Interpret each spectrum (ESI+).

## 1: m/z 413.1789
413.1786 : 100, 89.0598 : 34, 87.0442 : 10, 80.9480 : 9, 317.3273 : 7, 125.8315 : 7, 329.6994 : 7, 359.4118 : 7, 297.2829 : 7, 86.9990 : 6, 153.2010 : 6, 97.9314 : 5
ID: Fragments with one fitting formula: 89.0598 C4H9O2+, 87.0442 C4H7O2+. Retention 160 s.

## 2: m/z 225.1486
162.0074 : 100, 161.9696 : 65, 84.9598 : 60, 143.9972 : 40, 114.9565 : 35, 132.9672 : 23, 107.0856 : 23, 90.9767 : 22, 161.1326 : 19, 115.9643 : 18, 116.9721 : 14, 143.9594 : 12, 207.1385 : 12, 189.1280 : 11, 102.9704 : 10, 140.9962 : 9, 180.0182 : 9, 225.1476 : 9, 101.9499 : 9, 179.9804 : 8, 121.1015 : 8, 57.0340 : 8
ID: Ion formula probably C13H21O3+. This spectrum alone may not be enough to confirm it. Some main peaks are unassigned, so the spectrum may be mixed. Retention 176 s.

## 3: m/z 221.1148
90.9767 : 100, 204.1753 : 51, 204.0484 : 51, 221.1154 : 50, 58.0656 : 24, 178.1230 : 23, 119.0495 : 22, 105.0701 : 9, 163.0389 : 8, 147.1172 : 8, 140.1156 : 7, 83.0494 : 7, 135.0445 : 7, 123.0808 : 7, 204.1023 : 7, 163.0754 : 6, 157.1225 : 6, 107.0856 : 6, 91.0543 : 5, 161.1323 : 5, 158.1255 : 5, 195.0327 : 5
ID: Ion formula C11H18NaO3+; adduct and structure open. This ion alone may not settle the call. Some main peaks are unassigned, so the spectrum may be mixed. Retention 182 s.

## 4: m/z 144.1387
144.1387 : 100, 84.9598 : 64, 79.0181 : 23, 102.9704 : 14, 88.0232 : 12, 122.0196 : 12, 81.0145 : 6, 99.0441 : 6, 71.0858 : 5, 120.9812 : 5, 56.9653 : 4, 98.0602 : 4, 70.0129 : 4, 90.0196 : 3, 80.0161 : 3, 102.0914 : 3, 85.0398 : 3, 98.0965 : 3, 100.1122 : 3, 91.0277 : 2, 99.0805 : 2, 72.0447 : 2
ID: Ion formula probably C8H18NO+. Retention 184 s.

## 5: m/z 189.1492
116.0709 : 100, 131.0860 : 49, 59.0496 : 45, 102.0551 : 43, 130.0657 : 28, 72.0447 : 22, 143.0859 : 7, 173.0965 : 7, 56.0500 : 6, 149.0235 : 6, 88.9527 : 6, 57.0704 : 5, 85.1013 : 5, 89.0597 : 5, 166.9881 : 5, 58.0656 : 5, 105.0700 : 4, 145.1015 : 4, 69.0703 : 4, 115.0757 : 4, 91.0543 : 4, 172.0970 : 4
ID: Ion formula probably C10H21O3+. This spectrum alone may not be enough to confirm it. Some main peaks are unassigned, so the spectrum may be mixed. Retention 217 s.

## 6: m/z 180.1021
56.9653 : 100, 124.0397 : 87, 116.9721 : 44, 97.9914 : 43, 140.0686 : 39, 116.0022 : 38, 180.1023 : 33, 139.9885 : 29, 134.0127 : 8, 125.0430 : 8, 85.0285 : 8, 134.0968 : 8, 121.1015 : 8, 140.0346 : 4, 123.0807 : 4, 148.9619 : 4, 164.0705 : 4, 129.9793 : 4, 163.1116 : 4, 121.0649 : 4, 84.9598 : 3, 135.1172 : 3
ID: Ion C10H14NO2+, likely [M+H]+ of C10H13NO2; structure open. Some main peaks are unassigned, so the spectrum may be mixed. Retention 219 s.

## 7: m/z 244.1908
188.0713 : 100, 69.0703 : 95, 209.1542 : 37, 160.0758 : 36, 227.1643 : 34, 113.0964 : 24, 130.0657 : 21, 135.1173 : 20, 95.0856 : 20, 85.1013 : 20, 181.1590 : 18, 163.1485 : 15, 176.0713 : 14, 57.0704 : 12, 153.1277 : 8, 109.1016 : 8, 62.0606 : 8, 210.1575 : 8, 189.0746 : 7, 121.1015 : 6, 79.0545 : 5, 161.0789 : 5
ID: Ion C13H26NO3+, likely [M+NH4]+ of C13H22O3; structure open. Retention 275 s.
Annotated peaks: 227.1643: C13H23O3+ (NH3 lost); 209.1542: C13H21O2+ (H2O + NH3 lost); 181.1590: C12H21O+ (CH5NO2 lost); 163.1485: C12H19+ (CH7NO3 lost); 153.1277: C10H17O+ (C3H9NO2 lost); 135.1173: C10H15+; 121.1015: C9H13+; 113.0964: C7H13O+; 109.1016: C8H13+; 95.0856: C7H11+; 85.1013: C6H13+; 79.0545: C6H7+; 69.0703: C5H9+; 57.0704: C4H9+

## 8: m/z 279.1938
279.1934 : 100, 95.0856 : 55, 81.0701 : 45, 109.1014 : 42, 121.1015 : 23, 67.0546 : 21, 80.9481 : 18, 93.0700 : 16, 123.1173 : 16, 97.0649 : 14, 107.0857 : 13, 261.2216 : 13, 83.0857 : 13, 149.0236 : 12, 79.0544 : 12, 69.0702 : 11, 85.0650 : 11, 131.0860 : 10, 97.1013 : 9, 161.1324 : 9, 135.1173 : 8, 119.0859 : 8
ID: Ion formula probably C15H28NaO3+. Retention 284 s.
Annotated peaks: 279.1934: precursor; 161.1324: C12H17+; 135.1173: C10H15+; 131.0860: C10H11+; 123.1173: C9H15+; 121.1015: C9H13+; 119.0859: C9H11+; 109.1014: C8H13+; 107.0857: C8H11+; 97.1013: C7H13+; 97.0649: C6H9O+; 95.0856: C7H11+; 93.0700: C7H9+; 85.0650: C5H9O+; 83.0857: C6H11+; 81.0701: C6H9+; 79.0544: C6H7+; 69.0702: C5H9+; 67.0546: C5H7+

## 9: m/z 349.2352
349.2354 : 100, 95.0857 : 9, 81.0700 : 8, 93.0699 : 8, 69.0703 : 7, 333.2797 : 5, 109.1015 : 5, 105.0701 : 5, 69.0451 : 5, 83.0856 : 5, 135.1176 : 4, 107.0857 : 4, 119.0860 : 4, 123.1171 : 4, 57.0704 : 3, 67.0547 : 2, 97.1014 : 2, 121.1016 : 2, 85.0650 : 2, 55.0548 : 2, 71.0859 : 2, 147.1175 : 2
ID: Ion C19H34NaO4+, likely [M+Na]+ of C19H34O4; structure open. Retention 310 s.
Annotated peaks: 349.2354: precursor; 147.1175: C11H15+; 135.1176: C10H15+; 123.1171: C9H15+; 121.1016: C9H13+; 119.0860: C9H11+; 109.1015: C8H13+; 107.0857: C8H11+; 105.0701: C8H9+; 97.1014: C7H13+; 95.0857: C7H11+; 93.0699: C7H9+; 85.0650: C5H9O+; 83.0856: C6H11+; 81.0700: C6H9+; 71.0859: C5H11+; 69.0703: C5H9+; 67.0547: C5H7+; 57.0704: C4H9+; 55.0548: C4H7+

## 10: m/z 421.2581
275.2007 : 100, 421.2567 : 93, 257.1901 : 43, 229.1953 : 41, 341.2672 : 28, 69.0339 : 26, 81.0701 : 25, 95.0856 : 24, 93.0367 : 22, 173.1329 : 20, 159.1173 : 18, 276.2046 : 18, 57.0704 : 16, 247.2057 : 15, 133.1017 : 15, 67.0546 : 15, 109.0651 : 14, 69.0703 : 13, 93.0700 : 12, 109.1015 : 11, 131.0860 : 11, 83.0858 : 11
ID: Formula candidates: C24H37O6+ (score 0.58, explains 85%). Under C24H37O6+: fragments: 275.2007 C18H27O2+, 257.1901 C18H25O+, 247.2057 C17H27O+, 229.1953 C17H25+, 173.1329 C13H17+, 159.1173 C12H15+, 133.1017 C10H13+, 131.0860 C10H11+, 109.1015 C8H13+, 109.0651 C7H9O+, 95.0856 C7H11+, 93.0700 C7H9+, 83.0858 C6H11+, 81.0701 C6H9+, 69.0703 C5H9+, 69.0339 C4H5O+, 67.0546 C5H7+, 57.0704 C4H9+. Neutral losses: C6H10O4 to 275.2007. Retention 313 s.

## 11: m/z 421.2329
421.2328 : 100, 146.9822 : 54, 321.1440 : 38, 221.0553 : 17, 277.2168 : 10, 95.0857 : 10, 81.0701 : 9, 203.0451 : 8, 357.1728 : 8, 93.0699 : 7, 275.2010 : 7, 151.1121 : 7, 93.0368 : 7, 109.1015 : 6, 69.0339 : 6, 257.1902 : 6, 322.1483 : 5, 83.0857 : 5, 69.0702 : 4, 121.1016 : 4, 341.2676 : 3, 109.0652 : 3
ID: Likely Tri(butoxyethyl)phosphate, CCCCOCCOP(=O)(OCCOCCCC)OCCOCCCC (C18H39O7P, [M+Na]+). Retention 316 s.
Chance of each structure for C18H39O7P [M+Na]+: Tri(butoxyethyl)phosphate, CCCCOCCOP(=O)(OCCOCCCC)OCCOCCCC, p=78%; tris(6-hydroxyhexyl) phosphate, O=P(OCCCCCCO)(OCCCCCCO)OCCCCCCO, p=6%; tris[2-(2-methylpropoxy)ethyl] phosphate, CC(C)COCCOP(=O)(OCCOCC(C)C)OCCOCC(C)C, p=3%; something else, p=13%
Annotated peaks: 421.2328: precursor; 341.2676: C18H38NaO4+ (HPO3 lost); 321.1440: C12H27NaO6P+; 221.0553: C6H15NaO5P+; 203.0451: C6H13NaO4P+; 151.1121: C10H15O+; 146.9822: C2H5NaO4P+; 121.1016: C9H13+; 109.1015: C8H13+; 109.0652: C7H9O+; 95.0857: C7H11+; 93.0699: C7H9+; 83.0857: C6H11+; 81.0701: C6H9+; 69.0702: C5H9+; 69.0339: C4H5O+

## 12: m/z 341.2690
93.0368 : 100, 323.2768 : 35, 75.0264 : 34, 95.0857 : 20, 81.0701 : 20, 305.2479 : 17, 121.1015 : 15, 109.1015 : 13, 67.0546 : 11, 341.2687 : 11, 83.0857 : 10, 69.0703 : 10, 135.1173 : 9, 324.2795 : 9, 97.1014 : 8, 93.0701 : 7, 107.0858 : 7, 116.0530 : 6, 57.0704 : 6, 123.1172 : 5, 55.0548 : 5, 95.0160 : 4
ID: Ion C20H37O4+, likely [M+H]+ of C20H36O4; structure open. Some main peaks are unassigned, so the spectrum may be mixed. Retention 323 s.

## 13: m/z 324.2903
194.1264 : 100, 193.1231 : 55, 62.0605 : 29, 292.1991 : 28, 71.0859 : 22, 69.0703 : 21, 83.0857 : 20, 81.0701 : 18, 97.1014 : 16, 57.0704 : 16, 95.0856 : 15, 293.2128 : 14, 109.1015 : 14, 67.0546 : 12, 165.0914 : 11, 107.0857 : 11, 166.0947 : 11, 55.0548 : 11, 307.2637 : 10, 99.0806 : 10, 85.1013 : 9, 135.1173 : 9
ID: Ion formula C20H38NO2+; adduct and structure open. Retention 326 s.
Annotated peaks: 307.2637: C20H35O2+ (NH3 lost); 165.0914: C10H13O2+; 135.1173: C10H15+; 109.1015: C8H13+; 107.0857: C8H11+; 99.0806: C6H11O+; 97.1014: C7H13+; 95.0856: C7H11+; 85.1013: C6H13+; 83.0857: C6H11+; 81.0701: C6H9+; 71.0859: C5H11+; 69.0703: C5H9+; 67.0546: C5H7+; 62.0605: C2H8NO+; 57.0704: C4H9+; 55.0548: C4H7+

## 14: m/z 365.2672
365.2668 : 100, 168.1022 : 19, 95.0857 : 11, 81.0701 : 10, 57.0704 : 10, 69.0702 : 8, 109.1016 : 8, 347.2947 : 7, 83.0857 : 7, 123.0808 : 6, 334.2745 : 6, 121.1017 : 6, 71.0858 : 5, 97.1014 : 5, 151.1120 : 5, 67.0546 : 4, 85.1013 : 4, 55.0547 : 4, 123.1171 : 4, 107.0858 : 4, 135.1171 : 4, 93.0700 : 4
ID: Ion C20H38NaO4+, likely [M+Na]+ of C20H38O4; structure open. This ion alone may not settle the call. Retention 337 s.
Annotated peaks: 365.2668: precursor; 151.1120: C10H15O+; 135.1171: C10H15+; 123.1171: C9H15+; 123.0808: C8H11O+; 121.1017: C9H13+; 109.1016: C8H13+; 107.0858: C8H11+; 97.1014: C7H13+; 95.0857: C7H11+; 93.0700: C7H9+; 85.1013: C6H13+; 83.0857: C6H11+; 81.0701: C6H9+; 71.0858: C5H11+; 69.0702: C5H9+; 67.0546: C5H7+; 57.0704: C4H9+; 55.0547: C4H7+

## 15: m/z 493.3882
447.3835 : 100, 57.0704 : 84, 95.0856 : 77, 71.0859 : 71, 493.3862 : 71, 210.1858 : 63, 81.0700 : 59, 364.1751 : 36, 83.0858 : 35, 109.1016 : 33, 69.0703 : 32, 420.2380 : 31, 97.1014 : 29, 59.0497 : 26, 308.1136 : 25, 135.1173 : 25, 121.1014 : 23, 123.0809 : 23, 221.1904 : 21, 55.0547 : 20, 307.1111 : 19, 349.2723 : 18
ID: Formula candidates: C30H53O5+ (score 0.77, explains 77%). If right, neutral C30H52O5, [M+H]+. Under C30H53O5+: fragment formulas: 447.3835 C29H51O3+, 221.1904 C15H25O+, 135.1173 C10H15+, 123.0809 C8H11O+, 121.1014 C9H13+, 109.1016 C8H13+, 97.1014 C7H13+, 95.0856 C7H11+, 83.0858 C6H11+, 81.0700 C6H9+, 71.0859 C5H11+, 69.0703 C5H9+, 59.0497 C3H7O+, 57.0704 C4H9+, 55.0547 C4H7+. Neutral losses: CH2O2 to 447.3835. Retention 361 s.

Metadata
Species: Mus musculus
Instrument: Q Exactive
Time: 10 weeks
Material: blood plasma
Dataset: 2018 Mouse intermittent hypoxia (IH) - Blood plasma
Keywords: intermittent hypoxia, Blood plasma
MassIVE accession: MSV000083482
